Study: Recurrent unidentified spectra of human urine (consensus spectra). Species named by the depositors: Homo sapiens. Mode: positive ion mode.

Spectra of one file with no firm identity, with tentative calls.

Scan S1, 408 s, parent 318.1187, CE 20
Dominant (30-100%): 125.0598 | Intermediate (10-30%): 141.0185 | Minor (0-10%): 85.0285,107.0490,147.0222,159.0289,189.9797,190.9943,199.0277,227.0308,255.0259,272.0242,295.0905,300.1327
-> [M+NH4]+ of C13H16O8; a weak lead is Cc1ccc(O)c(OC2OC(C(=O)O)C(O)C(O)C2O)c1 or something close to it. Class: Organooxygen compounds. (p = 0.51).
Assigned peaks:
- 85.0285 C4H5O2+
- 107.0490 C7H7O+
- 125.0598 C7H9O2+
- 141.0185 C6H5O4+
- 159.0289 C6H7O5+
Candidates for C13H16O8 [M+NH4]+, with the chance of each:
- Cc1ccc(O)c(OC2OC(C(=O)O)C(O)C(O)C2O)c1 12%
- COc1ccc(OC2OC(C(=O)O)C(O)C(O)C2O)cc1 7%
- 4-Methylcatechol 1-glucuronide, Cc1ccc(OC2OC(C(=O)O)C(O)C(O)C2O)c(O)c1 3%
- something else 78%

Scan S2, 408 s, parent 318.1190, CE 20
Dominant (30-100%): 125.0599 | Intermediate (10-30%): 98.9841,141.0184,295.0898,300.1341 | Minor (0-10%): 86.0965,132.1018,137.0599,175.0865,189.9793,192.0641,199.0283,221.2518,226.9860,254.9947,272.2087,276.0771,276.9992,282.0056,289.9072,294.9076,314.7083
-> Best ion formula, uncertain: C13H20NO8+. (p = 0.76).
Assigned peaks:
- 125.0599 C7H9O2+
- 137.0599 C8H9O2+
- 141.0184 C6H5O4+
Candidates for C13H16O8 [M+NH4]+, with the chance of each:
- Cc1ccc(O)c(OC2OC(C(=O)O)C(O)C(O)C2O)c1 15%
- COc1ccc(OC2OC(C(=O)O)C(O)C(O)C2O)cc1 6%
- 4-Methylcatechol 1-glucuronide, Cc1ccc(OC2OC(C(=O)O)C(O)C(O)C2O)c(O)c1 6%
- something else 73%

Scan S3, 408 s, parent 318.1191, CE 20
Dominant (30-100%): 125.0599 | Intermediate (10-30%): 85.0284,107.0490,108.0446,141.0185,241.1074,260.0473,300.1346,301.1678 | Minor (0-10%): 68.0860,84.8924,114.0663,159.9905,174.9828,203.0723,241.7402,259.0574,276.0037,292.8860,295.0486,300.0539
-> Best ion formula, uncertain: C13H20NO8+. A better scan would help confirm this. (p = 0.75).
Assigned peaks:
- 85.0284 C4H5O2+
- 107.0490 C7H7O+
- 125.0599 C7H9O2+
- 141.0185 C6H5O4+
- 241.1074 C12H17O5+ (loss of CH3NO3)
Candidates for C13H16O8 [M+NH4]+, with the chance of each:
- Cc1ccc(O)c(OC2OC(C(=O)O)C(O)C(O)C2O)c1 9%
- COc1ccc(OC2OC(C(=O)O)C(O)C(O)C2O)cc1 4%
- 4-Methylcatechol 1-glucuronide, Cc1ccc(OC2OC(C(=O)O)C(O)C(O)C2O)c(O)c1 4%
- something else 83%

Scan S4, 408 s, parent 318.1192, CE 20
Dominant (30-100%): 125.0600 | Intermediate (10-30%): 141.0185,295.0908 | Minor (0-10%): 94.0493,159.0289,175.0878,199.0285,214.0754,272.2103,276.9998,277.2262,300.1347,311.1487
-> C13H20NO8+; most likely C13H16O8 as [M+NH4]+. No structure assigned. A better scan would help confirm this. (p = 0.92).
Assigned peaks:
- 125.0600 C7H9O2+
- 141.0185 C6H5O4+
- 159.0289 C6H7O5+
Candidates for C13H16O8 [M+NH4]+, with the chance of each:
- Cc1ccc(O)c(OC2OC(C(=O)O)C(O)C(O)C2O)c1 11%
- COc1ccc(OC2OC(C(=O)O)C(O)C(O)C2O)cc1 6%
- 4-Methylcatechol 1-glucuronide, Cc1ccc(OC2OC(C(=O)O)C(O)C(O)C2O)c(O)c1 3%
- something else 80%

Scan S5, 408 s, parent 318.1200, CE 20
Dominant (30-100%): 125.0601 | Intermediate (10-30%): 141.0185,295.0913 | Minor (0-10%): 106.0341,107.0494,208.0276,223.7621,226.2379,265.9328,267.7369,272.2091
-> Low-mass fragments fit 141.0185 C6H5O4+, 125.0601 C7H9O2+, 107.0494 C7H7O+. No formula scored well. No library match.

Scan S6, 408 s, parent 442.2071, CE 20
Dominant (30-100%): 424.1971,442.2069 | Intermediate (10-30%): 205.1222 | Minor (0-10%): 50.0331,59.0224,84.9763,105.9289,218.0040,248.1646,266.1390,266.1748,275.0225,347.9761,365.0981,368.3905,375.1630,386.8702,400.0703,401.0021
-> C21H32NO9+; most likely C21H31NO9 as [M+H]+. No structure assigned. Class: Organooxygen compounds. A better scan would help confirm this. (p = 0.81).
Assigned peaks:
- 205.1222 C13H17O2+
- 248.1646 C15H22NO2+
- 266.1390 C14H20NO4+
- 266.1748 C15H24NO3+
- 424.1971 C21H30NO8+ (loss of H2O)
- 442.2069 C21H32NO9+ (precursor)

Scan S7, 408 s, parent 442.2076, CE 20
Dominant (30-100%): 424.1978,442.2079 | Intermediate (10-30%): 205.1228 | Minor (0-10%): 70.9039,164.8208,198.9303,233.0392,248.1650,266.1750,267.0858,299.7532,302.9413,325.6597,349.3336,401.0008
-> Best ion formula, uncertain: C21H32NO9+. (p = 0.68).
Assigned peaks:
- 205.1228 C13H17O2+
- 248.1650 C15H22NO2+
- 266.1750 C15H24NO3+
- 267.0858 C13H15O6+
- 424.1978 C21H30NO8+ (loss of H2O)
- 442.2079 C21H32NO9+ (precursor)

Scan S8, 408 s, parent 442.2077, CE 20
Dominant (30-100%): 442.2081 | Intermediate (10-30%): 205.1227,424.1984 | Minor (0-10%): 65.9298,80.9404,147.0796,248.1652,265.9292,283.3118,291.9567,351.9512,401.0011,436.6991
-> C21H32NO9+; most likely C21H31NO9 as [M+H]+. No structure assigned. Class: Organooxygen compounds. A better scan would help confirm this. (p = 0.81).
Assigned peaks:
- 205.1227 C13H17O2+
- 248.1652 C15H22NO2+
- 424.1984 C21H30NO8+ (loss of H2O)
- 442.2081 C21H32NO9+ (precursor)

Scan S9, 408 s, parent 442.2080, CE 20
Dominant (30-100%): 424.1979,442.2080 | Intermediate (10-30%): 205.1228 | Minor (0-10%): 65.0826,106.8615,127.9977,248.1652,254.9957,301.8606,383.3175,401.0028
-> Best ion formula, uncertain: C21H32NO9+. Class: Organooxygen compounds. (p = 0.59).
Assigned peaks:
- 127.9977 C4H2NO4+
- 205.1228 C13H17O2+
- 248.1652 C15H22NO2+
- 424.1979 C21H30NO8+ (loss of H2O)
- 442.2080 C21H32NO9+ (precursor)

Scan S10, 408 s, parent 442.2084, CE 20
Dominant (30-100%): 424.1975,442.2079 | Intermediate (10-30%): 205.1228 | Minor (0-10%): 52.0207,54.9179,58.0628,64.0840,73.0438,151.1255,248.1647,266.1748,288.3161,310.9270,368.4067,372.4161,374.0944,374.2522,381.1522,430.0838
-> C21H32NO9+; most likely C21H31NO9 as [M+H]+. No structure assigned. Class: Organooxygen compounds. A better scan would help confirm this. (p = 0.81).
Assigned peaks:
- 205.1228 C13H17O2+
- 248.1647 C15H22NO2+
- 266.1748 C15H24NO3+
- 424.1975 C21H30NO8+ (loss of H2O)
- 442.2079 C21H32NO9+ (precursor)

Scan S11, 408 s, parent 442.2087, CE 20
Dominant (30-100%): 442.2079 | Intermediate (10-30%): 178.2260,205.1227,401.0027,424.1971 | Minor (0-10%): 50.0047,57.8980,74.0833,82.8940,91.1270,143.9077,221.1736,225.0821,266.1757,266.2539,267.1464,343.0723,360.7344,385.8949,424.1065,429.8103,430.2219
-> Ion formula C21H32NO9+; adduct and structure open. A better scan would help confirm this.

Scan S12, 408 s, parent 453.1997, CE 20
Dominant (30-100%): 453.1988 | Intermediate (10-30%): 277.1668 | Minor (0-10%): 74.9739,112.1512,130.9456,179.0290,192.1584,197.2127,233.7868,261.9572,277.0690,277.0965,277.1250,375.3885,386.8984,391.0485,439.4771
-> C20H29N4O8+; most likely C20H28N4O8 as [M+H]+. No structure assigned. A better scan would help confirm this. (p = 0.75).
Assigned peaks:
- 277.0690 C12H11N3O5+•
- 277.1668 C14H21N4O2+
- 453.1988 C20H29N4O8+ (precursor)
Candidates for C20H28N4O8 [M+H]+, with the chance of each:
- N=C(N)NCCCCNC(=O)C=Cc1ccc(OC2OC(C(=O)O)C(O)C(O)C2O)cc1 (in silico) 11%
- something else 89%

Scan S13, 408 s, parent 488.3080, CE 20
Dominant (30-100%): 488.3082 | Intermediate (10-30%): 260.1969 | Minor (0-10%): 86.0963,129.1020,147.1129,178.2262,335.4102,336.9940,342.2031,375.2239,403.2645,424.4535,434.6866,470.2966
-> Best ion formula, uncertain: C22H42N5O7+. (p = 0.69).
Assigned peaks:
- 86.0963 C5H12N+
- 129.1020 C6H13N2O+
- 147.1129 C6H15N2O2+
- 260.1969 C12H26N3O3+
- 342.2031 C16H28N3O5+
- 375.2239 C16H31N4O6+
- 488.3082 C22H42N5O7+ (precursor)

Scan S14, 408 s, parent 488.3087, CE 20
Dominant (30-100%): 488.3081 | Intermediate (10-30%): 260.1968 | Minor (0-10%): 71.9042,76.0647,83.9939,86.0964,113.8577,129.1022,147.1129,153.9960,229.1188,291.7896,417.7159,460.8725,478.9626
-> Best ion formula, uncertain: C22H42N5O7+. (p = 0.63).
Assigned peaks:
- 86.0964 C5H12N+
- 129.1022 C6H13N2O+
- 147.1129 C6H15N2O2+
- 229.1188 C10H17N2O4+
- 260.1968 C12H26N3O3+
- 488.3081 C22H42N5O7+ (precursor)

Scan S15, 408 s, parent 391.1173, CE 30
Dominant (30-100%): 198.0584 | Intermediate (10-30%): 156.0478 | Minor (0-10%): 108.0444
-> [M+NH4]+ of C15H19NO8S; a weak lead is CSc1cc(NC(C)=O)ccc1OC1OC(C(=O)O)C(O)C(O)C1O or something close to it. Class: Organooxygen compounds. (p = 0.68).
Assigned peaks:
- 108.0444 C6H6NO+
- 156.0478 C7H10NOS+
- 198.0584 C9H12NO2S+
Candidates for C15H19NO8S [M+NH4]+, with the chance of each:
- CSc1cc(NC(C)=O)ccc1OC1OC(C(=O)O)C(O)C(O)C1O 68%
- CSc1cc(OC2OC(C(=O)O)C(O)C(O)C2O)ccc1NC(C)=O (in silico) 4%
- something else 28%

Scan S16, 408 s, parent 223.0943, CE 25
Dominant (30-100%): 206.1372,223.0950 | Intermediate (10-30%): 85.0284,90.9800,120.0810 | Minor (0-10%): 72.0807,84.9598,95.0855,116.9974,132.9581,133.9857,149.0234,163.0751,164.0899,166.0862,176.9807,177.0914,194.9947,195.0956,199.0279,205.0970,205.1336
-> Low-mass fragments fit 120.0810 C8H10N+, 95.0855 C7H11+, 85.0284 C4H5O2+, 72.0807 C4H10N+. Commonly read as 120.0810 (phenylalanine immonium), though other structures fit. No formula scored well. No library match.

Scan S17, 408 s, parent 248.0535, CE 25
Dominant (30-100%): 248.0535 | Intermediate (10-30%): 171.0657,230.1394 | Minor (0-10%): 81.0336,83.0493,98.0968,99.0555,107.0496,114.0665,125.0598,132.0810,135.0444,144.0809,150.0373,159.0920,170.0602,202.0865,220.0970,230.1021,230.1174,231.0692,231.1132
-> Low-mass fragments fit 171.0657 C8H11O4+, 144.0809 C10H10N+, 125.0598 C7H9O2+, 114.0665 C4H8N3O+, 107.0496 C7H7O+, 99.0555 C4H7N2O+, 83.0493 C5H7O+, 81.0336 C5H5O+. No formula scored well. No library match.

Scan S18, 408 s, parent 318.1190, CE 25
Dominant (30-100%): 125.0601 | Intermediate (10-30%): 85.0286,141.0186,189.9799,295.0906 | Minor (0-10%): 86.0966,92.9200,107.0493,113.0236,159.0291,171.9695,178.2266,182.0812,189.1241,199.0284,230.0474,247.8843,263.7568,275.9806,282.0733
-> C13H20NO8+; most likely C13H16O8 as [M+NH4]+. No structure assigned. Class: Organooxygen compounds. A better scan would help confirm this. (p = 0.92).
Assigned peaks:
- 85.0286 C4H5O2+
- 107.0493 C7H7O+
- 113.0236 C5H5O3+
- 125.0601 C7H9O2+
- 141.0186 C6H5O4+
- 159.0291 C6H7O5+
- 182.0812 C9H12NO3+
Candidates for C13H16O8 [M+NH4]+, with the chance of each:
- Cc1ccc(O)c(OC2OC(C(=O)O)C(O)C(O)C2O)c1 11%
- COc1ccc(OC2OC(C(=O)O)C(O)C(O)C2O)cc1 6%
- 4-Methylcatechol 1-glucuronide, Cc1ccc(OC2OC(C(=O)O)C(O)C(O)C2O)c(O)c1 3%
- something else 80%

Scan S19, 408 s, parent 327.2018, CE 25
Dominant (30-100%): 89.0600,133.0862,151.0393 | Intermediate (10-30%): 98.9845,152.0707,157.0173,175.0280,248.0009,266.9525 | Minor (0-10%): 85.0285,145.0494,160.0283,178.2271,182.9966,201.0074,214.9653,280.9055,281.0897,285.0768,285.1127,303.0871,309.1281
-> Tentatively heptaethylene glycol, OCCOCCOCCOCCOCCOCCOCCO (C14H30O8, [M+H]+). Class: Organooxygen compounds. (p = 0.62).
Assigned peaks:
- 85.0285 C4H5O2+
- 89.0600 C4H9O2+
- 133.0862 C6H13O3+
- 145.0494 C6H9O4+
- 151.0393 C8H7O3+
Candidates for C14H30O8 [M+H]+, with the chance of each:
- heptaethylene glycol, OCCOCCOCCOCCOCCOCCOCCO 62%
- something else 38%

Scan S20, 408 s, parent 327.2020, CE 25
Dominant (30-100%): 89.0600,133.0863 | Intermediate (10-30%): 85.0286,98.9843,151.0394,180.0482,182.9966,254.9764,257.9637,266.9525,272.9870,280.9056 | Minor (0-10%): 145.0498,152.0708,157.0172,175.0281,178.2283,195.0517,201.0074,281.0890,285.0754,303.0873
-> Tentatively heptaethylene glycol, OCCOCCOCCOCCOCCOCCOCCO (C14H30O8, [M+H]+). Class: Organooxygen compounds. (p = 0.62).
Assigned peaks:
- 85.0286 C4H5O2+
- 89.0600 C4H9O2+
- 133.0863 C6H13O3+
- 145.0498 C6H9O4+
- 151.0394 C8H7O3+
Candidates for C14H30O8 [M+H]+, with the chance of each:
- heptaethylene glycol, OCCOCCOCCOCCOCCOCCOCCO 62%
- something else 38%

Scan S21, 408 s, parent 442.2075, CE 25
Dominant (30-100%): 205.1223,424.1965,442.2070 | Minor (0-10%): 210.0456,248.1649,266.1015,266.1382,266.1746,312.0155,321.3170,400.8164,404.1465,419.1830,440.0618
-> C21H32NO9+; most likely C21H31NO9 as [M+H]+. No structure assigned. Class: Organooxygen compounds. (p = 0.84).
Assigned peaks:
- 205.1223 C13H17O2+
- 248.1649 C15H22NO2+
- 266.1382 C14H20NO4+
- 266.1746 C15H24NO3+
- 424.1965 C21H30NO8+ (loss of H2O)
- 442.2070 C21H32NO9+ (precursor)

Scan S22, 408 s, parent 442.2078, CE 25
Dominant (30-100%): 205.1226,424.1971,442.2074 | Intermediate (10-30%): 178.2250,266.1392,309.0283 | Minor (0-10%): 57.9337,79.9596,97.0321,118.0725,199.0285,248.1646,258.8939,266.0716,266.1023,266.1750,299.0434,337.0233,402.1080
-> C21H32NO9+; most likely C21H31NO9 as [M+H]+. No structure assigned. Class: Organooxygen compounds. A better scan would help confirm this. (p = 0.81).
Assigned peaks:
- 205.1226 C13H17O2+
- 248.1646 C15H22NO2+
- 266.1023 C13H16NO5+
- 266.1392 C14H20NO4+
- 266.1750 C15H24NO3+
- 424.1971 C21H30NO8+ (loss of H2O)
- 442.2074 C21H32NO9+ (precursor)
